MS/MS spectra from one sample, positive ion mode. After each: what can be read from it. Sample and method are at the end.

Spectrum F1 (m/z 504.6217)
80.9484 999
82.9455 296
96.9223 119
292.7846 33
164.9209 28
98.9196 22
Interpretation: Likely inorganic or metal-containing ion. Retention time: 0.7 min.

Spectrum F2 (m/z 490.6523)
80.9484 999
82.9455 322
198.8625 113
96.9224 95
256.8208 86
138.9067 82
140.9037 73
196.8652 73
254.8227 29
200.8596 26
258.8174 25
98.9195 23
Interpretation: Likely inorganic or metal-containing ion. Retention time: 0.7 min.

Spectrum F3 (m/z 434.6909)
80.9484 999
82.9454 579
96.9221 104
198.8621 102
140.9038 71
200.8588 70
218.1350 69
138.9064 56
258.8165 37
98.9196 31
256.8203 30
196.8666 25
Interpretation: Likely inorganic or metal-containing ion. Retention time: 0.7 min.

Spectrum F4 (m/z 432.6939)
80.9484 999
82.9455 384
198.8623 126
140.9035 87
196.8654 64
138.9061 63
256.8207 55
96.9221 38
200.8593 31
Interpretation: Likely inorganic or metal-containing ion. Retention time: 0.7 min.

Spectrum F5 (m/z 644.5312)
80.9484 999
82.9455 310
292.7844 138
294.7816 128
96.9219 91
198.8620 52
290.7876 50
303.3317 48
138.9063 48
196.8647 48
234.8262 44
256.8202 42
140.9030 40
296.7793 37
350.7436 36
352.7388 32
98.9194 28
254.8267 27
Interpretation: Likely inorganic or metal-containing ion. Retention time: 0.7 min.

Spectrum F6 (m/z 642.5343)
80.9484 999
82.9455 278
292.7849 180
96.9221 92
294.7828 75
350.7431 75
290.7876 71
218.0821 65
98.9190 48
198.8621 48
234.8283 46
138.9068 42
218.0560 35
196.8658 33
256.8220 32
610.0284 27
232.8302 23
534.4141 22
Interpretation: Likely inorganic or metal-containing ion. Retention time: 0.7 min.

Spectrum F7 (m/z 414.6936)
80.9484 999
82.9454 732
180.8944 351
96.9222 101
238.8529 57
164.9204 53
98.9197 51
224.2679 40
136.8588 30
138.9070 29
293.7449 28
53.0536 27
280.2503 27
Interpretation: Likely inorganic or metal-containing ion. Retention time: 0.7 min.

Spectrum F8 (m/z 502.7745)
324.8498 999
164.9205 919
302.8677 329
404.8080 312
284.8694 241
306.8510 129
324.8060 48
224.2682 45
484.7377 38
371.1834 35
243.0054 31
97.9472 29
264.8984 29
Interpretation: Likely inorganic or metal-containing ion. Retention time: 0.8 min.

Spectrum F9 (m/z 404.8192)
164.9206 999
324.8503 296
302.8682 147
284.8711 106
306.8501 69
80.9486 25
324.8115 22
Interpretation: Likely inorganic or metal-containing ion. Retention time: 0.8 min.

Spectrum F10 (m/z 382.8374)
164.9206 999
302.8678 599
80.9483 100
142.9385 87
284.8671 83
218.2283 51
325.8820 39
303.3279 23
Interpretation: Likely inorganic or metal-containing ion. Retention time: 0.8 min.

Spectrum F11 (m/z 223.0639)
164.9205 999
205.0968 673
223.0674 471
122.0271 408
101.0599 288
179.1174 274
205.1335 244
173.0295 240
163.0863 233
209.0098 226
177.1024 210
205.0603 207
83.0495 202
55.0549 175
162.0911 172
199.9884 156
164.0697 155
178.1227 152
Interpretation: Small ions: 101.0599 C5H9O2+, 83.0495 C5H7O+, 55.0549 C4H7+. Retention time: 0.8 min.

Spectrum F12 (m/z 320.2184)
74.0971 999 C4H12N+
126.0552 522 C6H8NO2+
215.1020 203
130.0862 109 C6H12NO2+
84.0448 100 C4H6NO+
87.0446 83 C4H7O2+
57.0706 82 C4H9+
156.0657 80 C7H10NO3+
221.7619 49
85.0286 42 C4H5O2+
138.0542 37
124.0395 37
60.0451 36
58.0659 35
303.1005 33
113.0600 33
302.1442 33
69.0342 30
Interpretation: Best ion formula, uncertain: C14H30N3O5+. This ion alone may not settle the call. Retention time: 1.0 min.

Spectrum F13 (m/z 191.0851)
71.0611 999 C3H7N2+
191.0847 877 precursor
105.0485 439 C3H9N2S+
87.0448 278 C4H7O2+
88.0222 210 C3H6NS+
167.9778 154
139.9830 95
116.9666 65
105.0708 38
91.0549 35
55.0187 29
117.8406 23
188.9607 22
135.0805 21
Interpretation: C7H15N2O2S+; most likely C7H14N2O2S as [M+H]+. No structure assigned. Retention time: 1.0 min.

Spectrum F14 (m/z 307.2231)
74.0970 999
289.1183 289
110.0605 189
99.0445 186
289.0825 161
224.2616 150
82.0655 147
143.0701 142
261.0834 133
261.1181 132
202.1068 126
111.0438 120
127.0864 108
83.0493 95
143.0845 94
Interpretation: Small ions: 99.0445 C5H7O2+, 83.0493 C5H7O+, 82.0655 C5H8N+, 74.0970 C4H12N+. Retention time: 1.1 min.

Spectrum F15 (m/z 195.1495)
195.1487 999 precursor
139.0869 210 C7H11N2O+
177.1019 137
72.0812 116 C4H10N+
153.1023 94 C8H13N2O+
153.0656 91
70.0656 88 C4H8N+
89.0602 81
149.0596 78
152.0944 78 C8H12N2O+•
137.0709 71 C7H9N2O+
135.0804 70 C9H11O+
96.0812 67 C6H10N+
121.0650 62 C8H9O+
154.0738 61
149.0957 61 C10H13O+
107.0854 58 C8H11+
135.0442 53
Interpretation: Best ion formula, uncertain: C11H19N2O+. The call may need more than this one scan. Retention time: 1.2 min.

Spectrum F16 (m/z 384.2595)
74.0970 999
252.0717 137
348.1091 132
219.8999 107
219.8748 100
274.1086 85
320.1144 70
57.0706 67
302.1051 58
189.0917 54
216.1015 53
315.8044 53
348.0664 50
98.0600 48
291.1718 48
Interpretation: Small ions: 74.0970 C4H12N+. Candidate ion formulas, none certain: C17H38NO8+, score 0.12. Retention time: 1.6 min.

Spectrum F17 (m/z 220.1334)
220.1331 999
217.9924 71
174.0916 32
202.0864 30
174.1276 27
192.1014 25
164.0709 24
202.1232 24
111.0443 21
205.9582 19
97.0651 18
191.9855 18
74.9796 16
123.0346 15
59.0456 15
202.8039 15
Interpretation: Best ion formula, uncertain: C13H18NO2+. Retention time: 1.6 min.

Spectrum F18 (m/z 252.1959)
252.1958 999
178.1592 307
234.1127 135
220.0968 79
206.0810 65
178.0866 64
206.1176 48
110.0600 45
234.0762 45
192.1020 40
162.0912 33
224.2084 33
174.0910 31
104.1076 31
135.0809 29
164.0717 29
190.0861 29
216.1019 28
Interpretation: Best ion formula, uncertain: C15H26NO2+. Retention time: 1.8 min.

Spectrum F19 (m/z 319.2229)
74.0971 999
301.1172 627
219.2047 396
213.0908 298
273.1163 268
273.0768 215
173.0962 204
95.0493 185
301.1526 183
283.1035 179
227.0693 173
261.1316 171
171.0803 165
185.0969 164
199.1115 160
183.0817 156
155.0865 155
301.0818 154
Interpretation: Small ions: 95.0493 C6H7O+, 74.0971 C4H12N+. Retention time: 1.9 min.

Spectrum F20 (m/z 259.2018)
100.1125 999 C6H14N+
259.2040 474 precursor
139.0758 189 C8H11O2+
209.1647 140 C12H21N2O+
111.0440 106 C6H7O2+
117.1390 91 C6H17N2+
218.9638 74
83.0858 65 C6H11+
227.1756 60 C12H23N2O2+
185.0963 56
129.0699 52 C10H9+
213.0912 47
157.1013 44
218.9870 42
143.0705 42 C7H11O3+
210.1488 41 C12H20NO2+
171.0807 37
83.0497 35
Interpretation: [M+H]+ of C13H26N2O3; best candidate, uncertain: 7-(6-aminohexylamino)-7-oxoheptanoic acid, NCCCCCCNC(=O)CCCCCC(=O)O. Retention time: 2.0 min.
Ranked candidates for C13H26N2O3 [M+H]+: 0.61 7-(6-aminohexylamino)-7-oxoheptanoic acid, NCCCCCCNC(=O)CCCCCC(=O)O; 0.08 methyl 6-(6-aminohexylamino)-6-oxohexanoate, COC(=O)CCCCC(=O)NCCCCCCN; 0.31 none of these

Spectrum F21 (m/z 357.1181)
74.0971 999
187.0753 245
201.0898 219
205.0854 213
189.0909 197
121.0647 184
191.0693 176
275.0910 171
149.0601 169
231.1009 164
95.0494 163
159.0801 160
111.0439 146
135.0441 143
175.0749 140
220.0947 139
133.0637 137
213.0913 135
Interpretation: Best ion formula, uncertain: C16H21O9+. Retention time: 2.0 min.

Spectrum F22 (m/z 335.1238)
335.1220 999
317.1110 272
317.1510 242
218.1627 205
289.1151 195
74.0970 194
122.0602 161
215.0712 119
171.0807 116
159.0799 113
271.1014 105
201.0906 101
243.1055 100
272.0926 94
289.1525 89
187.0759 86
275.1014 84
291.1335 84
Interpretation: Small ions: 171.0807 C12H11O+, 122.0602 C7H8NO+, 74.0970 C4H12N+. Retention time: 2.0 min.

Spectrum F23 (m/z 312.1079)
74.0971 999 C4H12N+
294.1703 640
294.0986 474 C14H16NO6+
250.1814 468
276.1608 428
294.1365 413
220.0990 343
248.0925 304 C13H14NO4+
234.1501 301
138.0916 295 C8H12NO+
266.1016 288
312.1121 284 precursor
110.0605 270 C6H8NO+
276.0872 261 C14H14NO5+
100.0763 244 C5H10NO+
192.1038 237
223.7409 206
178.0863 203 C10H12NO2+
Interpretation: C14H18NO7+; most likely C14H17NO7 as [M+H]+. No structure assigned. Retention time: 2.2 min.
Ranked candidates for C14H17NO7 [M+H]+: 0.12 O=C(O)CCC(NC(Cc1ccc(O)cc1)C(=O)O)C(=O)O; 0.88 none of these

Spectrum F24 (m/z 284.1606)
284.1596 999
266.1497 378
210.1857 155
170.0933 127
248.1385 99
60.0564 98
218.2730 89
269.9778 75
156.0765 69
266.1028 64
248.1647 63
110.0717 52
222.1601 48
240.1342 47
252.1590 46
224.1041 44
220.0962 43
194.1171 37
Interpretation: Mass differences fit H2O to 266.1497. Small ions: 170.0933 C7H12N3O2+, 110.0717 C5H8N3+. Retention time: 2.2 min.

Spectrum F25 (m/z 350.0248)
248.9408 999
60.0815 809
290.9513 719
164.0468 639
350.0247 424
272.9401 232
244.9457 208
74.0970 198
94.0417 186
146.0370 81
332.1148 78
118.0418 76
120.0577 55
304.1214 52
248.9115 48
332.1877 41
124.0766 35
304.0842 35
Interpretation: Mass differences fit C3H9N to 290.9513. Small ions: 74.0970 C4H12N+. Retention time: 2.3 min.

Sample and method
Source given for the study: environmental samples
MS platform: Q Exactive HF
Preparation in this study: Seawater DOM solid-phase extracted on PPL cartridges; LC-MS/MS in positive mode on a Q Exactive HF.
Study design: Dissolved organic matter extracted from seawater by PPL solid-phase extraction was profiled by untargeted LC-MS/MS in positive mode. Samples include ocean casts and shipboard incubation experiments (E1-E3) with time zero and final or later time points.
Sample metadata: method: LC-MS/MS positive mode, Q Exactive HF; extract: PPL solid-phase extraction; material: seawater dissolved organic matter; setting: incubation experiment E2
Title: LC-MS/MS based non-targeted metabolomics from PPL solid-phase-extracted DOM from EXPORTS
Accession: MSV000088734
